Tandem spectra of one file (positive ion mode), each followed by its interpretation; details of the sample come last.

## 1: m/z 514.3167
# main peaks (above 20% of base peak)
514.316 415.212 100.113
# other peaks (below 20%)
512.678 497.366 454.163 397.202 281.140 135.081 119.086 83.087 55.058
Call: By mass alone: 119.086 C9H11+, 100.113 C6H14N+. Tentative formulas, best first: C30H44NO6+ (score 0.41, explains 75%). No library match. It comes off at 54 s.

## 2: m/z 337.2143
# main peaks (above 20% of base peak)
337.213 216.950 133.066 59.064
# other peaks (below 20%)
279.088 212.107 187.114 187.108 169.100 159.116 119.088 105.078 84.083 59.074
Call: Tentative composition C18H34KO3+. Another ion of the same compound would help confirm this. It comes off at 70 s.

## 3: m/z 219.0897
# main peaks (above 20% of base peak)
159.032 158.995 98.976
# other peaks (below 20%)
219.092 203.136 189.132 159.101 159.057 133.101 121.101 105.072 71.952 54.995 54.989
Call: Likely metal adduct ion. It comes off at 72 s.

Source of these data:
Organism listed for the study: Homo sapiens
Data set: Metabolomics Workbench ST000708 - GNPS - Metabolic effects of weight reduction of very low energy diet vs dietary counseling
